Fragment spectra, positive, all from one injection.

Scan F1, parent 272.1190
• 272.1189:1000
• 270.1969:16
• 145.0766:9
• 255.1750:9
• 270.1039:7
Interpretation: Ion formula C18H14N3+; adduct and structure open. A better scan would help confirm this. Elutes at 11.5 min.

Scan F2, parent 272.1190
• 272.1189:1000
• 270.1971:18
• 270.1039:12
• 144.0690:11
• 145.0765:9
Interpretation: Best ion formula, uncertain: C18H14N3+. Elutes at 11.7 min.

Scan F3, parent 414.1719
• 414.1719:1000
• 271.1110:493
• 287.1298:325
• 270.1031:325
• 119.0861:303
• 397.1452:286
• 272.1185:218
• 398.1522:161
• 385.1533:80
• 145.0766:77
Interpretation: Losses from the precursor: NH3 to 397.1452. By mass alone: 145.0766 C9H9N2+, 119.0861 C9H11+. Candidate ion formulas, none certain: C24H26ClN3Na+, score 0.25; C27H20N5+, score 0.08. Elutes at 11.6 min.

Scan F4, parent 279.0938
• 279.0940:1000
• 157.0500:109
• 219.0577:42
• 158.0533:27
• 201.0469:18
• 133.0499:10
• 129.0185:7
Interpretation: Best ion formula, uncertain: C18H16OP+. Elutes at 11.5 min.

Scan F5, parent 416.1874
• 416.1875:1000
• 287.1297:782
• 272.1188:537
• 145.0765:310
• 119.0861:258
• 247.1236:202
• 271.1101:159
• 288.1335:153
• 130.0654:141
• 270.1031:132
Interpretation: By mass alone: 145.0765 C9H9N2+, 130.0654 C9H8N+, 119.0861 C9H11+. Often a marker: 130.0654 (indole methylene); isomers are possible. Elutes at 11.6 min.

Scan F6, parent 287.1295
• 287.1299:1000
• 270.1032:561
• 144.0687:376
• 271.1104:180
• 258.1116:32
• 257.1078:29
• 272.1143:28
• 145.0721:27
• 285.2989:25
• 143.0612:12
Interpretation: Best ion formula, uncertain: C18H15N4+. Confidence 0.67. Elutes at 11.6 min.
Annotated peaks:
- 287.1299 precursor
- 271.1104 C18H13N3+•
- 270.1032 C18H12N3+ loss of NH3
- 144.0687 C9H8N2+•

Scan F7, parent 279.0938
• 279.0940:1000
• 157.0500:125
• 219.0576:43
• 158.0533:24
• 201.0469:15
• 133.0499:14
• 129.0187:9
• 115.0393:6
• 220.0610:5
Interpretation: Best ion formula, uncertain: C18H16OP+. Elutes at 11.7 min.

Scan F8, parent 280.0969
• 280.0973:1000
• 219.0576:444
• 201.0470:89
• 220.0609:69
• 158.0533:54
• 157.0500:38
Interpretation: Best ion formula, uncertain: C18H16OP+. What was isolated is the M+1 isotope of that ion. Elutes at 11.4 min.

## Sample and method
Organism: Homo sapiens
Mass spectrometer: Q Exactive
This injection: treatment: Propionate; time: 0.16 h; material: cultured cells
Study: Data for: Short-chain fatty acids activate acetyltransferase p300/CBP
